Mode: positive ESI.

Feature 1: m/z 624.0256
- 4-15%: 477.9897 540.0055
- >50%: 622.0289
Likely inorganic or metal-containing ion. This scan alone may not settle the call. Observed at 264 s.

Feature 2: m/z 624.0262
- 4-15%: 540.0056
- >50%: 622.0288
Likely inorganic or metal-containing ion. This scan alone may not settle the call. Observed at 279 s.

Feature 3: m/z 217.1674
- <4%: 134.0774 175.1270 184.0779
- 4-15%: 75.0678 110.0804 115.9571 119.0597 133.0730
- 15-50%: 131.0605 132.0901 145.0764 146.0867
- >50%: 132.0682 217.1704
[M+H]+ of C14H20N2; best candidate, uncertain: 2-heptyl-1H-benzimidazole, CCCCCCCc1nc2ccccc2[nH]1. This scan alone may not settle the call. Observed at 258 s.
Peak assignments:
- 119.0597: C7H7N2+
- 131.0605: C8H7N2+
- 145.0764: C9H9N2+
- 217.1704: C14H21N2+ (precursor)
Possible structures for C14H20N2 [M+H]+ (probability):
- 2-heptyl-1H-benzimidazole, CCCCCCCc1nc2ccccc2[nH]1: 65%
- none of these: 35%

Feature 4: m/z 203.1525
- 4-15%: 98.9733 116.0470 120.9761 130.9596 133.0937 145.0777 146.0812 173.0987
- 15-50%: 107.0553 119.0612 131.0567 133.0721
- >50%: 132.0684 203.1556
Likely formula C13H18N2 ([M+H]+, ion C13H19N2+). This scan alone may not settle the call. Observed at 232 s.
Peak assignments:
- 119.0612: C7H7N2+
- 145.0777: C9H9N2+
- 203.1556: C13H19N2+ (precursor)
Possible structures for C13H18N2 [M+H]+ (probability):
- 2-hexyl-1H-benzimidazole, CCCCCCc1nc2ccccc2[nH]1: 42%
- none of these: 58%

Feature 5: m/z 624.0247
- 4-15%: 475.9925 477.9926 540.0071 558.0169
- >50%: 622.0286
Likely inorganic or metal-containing ion. This scan alone may not settle the call. Observed at 316 s.

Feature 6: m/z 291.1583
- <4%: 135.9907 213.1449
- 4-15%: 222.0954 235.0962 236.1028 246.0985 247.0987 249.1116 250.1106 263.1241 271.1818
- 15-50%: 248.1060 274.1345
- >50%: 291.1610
Likely formula C18H18N4 ([M+H]+, ion C18H19N4+). This scan alone may not settle the call. Observed at 234 s.
Peak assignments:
- 235.0962: C14H11N4+
- 247.0987: C15H11N4+
- 274.1345: C18H16N3+
- 291.1610: C18H19N4+ (precursor)
Possible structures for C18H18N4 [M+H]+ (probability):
- spiro[1,3-dihydroimidazo[4,5-b]phenazine-2,1'-cyclohexane], c1ccc2nc3cc4c(cc3nc2c1)NC1(CCCCC1)N4: 19%
- none of these: 81%

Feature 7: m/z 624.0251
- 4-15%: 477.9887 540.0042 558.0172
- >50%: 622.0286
Likely inorganic or metal-containing ion. This scan alone may not settle the call. Observed at 275 s.

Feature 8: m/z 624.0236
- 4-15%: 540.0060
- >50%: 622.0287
Likely inorganic or metal-containing ion. This scan alone may not settle the call. Observed at 270 s.

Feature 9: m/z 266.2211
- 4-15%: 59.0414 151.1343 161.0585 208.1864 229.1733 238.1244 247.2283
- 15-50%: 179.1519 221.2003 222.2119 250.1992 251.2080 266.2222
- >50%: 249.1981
Composition C15H28N3O+; not identified further. This scan alone may not settle the call. Observed at 219 s.

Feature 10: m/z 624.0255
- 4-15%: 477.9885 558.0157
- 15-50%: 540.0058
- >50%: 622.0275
Likely inorganic or metal-containing ion. This scan alone may not settle the call. Observed at 322 s.

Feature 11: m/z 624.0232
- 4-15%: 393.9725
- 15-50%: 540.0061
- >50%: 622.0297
Likely inorganic or metal-containing ion. This scan alone may not settle the call. Observed at 260 s.

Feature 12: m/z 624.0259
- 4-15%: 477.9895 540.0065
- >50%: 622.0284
Likely inorganic or metal-containing ion. This scan alone may not settle the call. Observed at 315 s.

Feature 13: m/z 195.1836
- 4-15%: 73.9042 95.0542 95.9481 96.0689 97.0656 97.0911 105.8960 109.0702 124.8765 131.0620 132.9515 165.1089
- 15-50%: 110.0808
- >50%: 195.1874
Composition C12H23N2+; not identified further. This scan alone may not settle the call. Observed at 257 s.

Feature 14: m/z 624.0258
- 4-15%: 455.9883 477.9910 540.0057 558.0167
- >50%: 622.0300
Likely inorganic or metal-containing ion. This scan alone may not settle the call. Observed at 318 s.

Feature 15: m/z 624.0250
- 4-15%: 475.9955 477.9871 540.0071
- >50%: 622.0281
Likely inorganic or metal-containing ion. This scan alone may not settle the call. Observed at 226 s.

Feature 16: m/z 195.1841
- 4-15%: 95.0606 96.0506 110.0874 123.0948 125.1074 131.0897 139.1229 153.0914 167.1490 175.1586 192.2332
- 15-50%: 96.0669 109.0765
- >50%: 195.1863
Tentative composition C12H23N2+. Observed at 254 s.
Peak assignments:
- 95.0606: C5H7N2+
- 109.0765: C6H9N2+
- 125.1074: C7H13N2+
- 139.1229: C8H15N2+
- 195.1863: C12H23N2+ (precursor)

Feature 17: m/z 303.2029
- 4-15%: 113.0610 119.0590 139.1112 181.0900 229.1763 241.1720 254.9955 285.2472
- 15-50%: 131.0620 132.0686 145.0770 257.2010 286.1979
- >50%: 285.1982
Likely formula C18H26N2O2 ([M+H]+, ion C18H27N2O2+). This scan alone may not settle the call. Observed at 259 s.
Peak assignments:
- 113.0610: C6H9O2+
- 119.0590: C7H7N2+
- 131.0620: C8H7N2+
- 139.1112: C9H15O+
- 145.0770: C9H9N2+
- 241.1720: C16H21N2+
- 257.2010: C17H25N2+
- 285.1982: C18H25N2O+
Possible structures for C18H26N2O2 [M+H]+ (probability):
- O=C(O)CCCCCCCCCCc1nc2ccccc2[nH]1 (in silico): 19%
- none of these: 81%

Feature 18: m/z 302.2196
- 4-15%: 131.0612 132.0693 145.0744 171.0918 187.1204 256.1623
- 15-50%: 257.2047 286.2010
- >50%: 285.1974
Likely formula C18H27N3O ([M+H]+, ion C18H28N3O+). This scan alone may not settle the call. Observed at 234 s.
Peak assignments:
- 131.0612: C8H7N2+
- 145.0744: C9H9N2+
- 171.0918: C11H11N2+
- 285.1974: C18H25N2O+
Possible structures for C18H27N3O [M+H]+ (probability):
- NC(=O)CCCCCCCCCCc1nc2ccccc2[nH]1 (in silico): 17%
- none of these: 83%

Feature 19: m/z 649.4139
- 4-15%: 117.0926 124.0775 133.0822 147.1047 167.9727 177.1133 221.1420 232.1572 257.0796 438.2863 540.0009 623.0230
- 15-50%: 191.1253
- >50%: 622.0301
By mass alone: 124.0775 C7H10NO+, 117.0926 C6H13O2+. Observed at 295 s.

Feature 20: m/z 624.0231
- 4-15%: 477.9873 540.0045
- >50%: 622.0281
Likely inorganic or metal-containing ion. This scan alone may not settle the call. Observed at 228 s.

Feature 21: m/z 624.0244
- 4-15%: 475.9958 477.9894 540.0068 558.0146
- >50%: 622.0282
Likely inorganic or metal-containing ion. This scan alone may not settle the call. Observed at 343 s.

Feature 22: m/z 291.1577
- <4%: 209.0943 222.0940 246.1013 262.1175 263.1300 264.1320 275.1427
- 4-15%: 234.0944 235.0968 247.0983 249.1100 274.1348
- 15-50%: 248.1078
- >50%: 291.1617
Likely metal adduct ion. Observed at 233 s.

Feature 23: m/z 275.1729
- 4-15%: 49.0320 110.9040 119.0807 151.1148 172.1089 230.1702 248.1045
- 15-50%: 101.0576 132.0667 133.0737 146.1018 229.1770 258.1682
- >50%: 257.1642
Tentative composition C16H23N2O2+. This scan alone may not settle the call. Some main peaks are unassigned, so the spectrum may be mixed. Observed at 223 s.

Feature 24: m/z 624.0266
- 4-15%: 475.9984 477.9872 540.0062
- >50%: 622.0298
Likely inorganic or metal-containing ion. This scan alone may not settle the call. Observed at 336 s.

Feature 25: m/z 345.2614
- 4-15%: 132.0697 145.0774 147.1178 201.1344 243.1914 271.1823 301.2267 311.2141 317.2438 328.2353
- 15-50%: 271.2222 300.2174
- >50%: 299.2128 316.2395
Tentative formulas, best first: C20H33N4O+ 0.28. Observed at 230 s.

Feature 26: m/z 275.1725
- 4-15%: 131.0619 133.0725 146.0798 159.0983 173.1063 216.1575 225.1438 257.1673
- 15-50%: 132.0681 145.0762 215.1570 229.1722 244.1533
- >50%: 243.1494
Tentative composition C16H23N2O2+. This scan alone may not settle the call. Observed at 234 s.
Peak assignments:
- 131.0619: C8H7N2+
- 145.0762: C9H9N2+
- 173.1063: C11H13N2+
- 229.1722: C15H21N2+
- 243.1494: C15H19N2O+
- 257.1673: C16H21N2O+

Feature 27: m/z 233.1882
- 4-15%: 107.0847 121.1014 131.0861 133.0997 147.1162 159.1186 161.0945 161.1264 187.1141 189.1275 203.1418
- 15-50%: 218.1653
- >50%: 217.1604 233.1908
Tentative composition C16H25O+. Observed at 270 s.
Peak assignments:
- 107.0847: C8H11+
- 121.1014: C9H13+
- 131.0861: C10H11+
- 133.0997: C10H13+
- 147.1162: C11H15+
- 159.1186: C12H15+
- 161.0945: C11H13O+
- 189.1275: C13H17O+
- 203.1418: C14H19O+
- 217.1604: C15H21O+
- 233.1908: C16H25O+ (precursor)
Possible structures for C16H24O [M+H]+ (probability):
- 1-(2,6,6-Trimethyl-2-cyclohexen-1-yl)-1,6-heptadien-3-one, C=CCCC(=O)C=CC1C(C)=CCCC1(C)C: 11%
- none of these: 89%

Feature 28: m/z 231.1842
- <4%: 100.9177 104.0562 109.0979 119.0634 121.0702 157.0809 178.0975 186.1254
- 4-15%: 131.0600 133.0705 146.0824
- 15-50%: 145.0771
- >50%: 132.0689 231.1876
Likely formula C15H22N2 ([M+H]+, ion C15H23N2+). This scan alone may not settle the call. Observed at 283 s.
Peak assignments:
- 131.0600: C8H7N2+
- 145.0771: C9H9N2+
- 231.1876: C15H23N2+ (precursor)

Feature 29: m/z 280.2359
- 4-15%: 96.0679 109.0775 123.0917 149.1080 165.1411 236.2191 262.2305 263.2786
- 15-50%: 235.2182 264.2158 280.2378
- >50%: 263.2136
Tentative formulas, best first: C16H30N3O+ 0.12. Observed at 229 s.

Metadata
Acquired on: impact
Sample metadata: material: sea surface water; extract: C18 solid-phase filter; method: injection 20 uL
Project: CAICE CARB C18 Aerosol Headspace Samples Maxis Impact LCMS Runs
Keywords: CAICE
Repository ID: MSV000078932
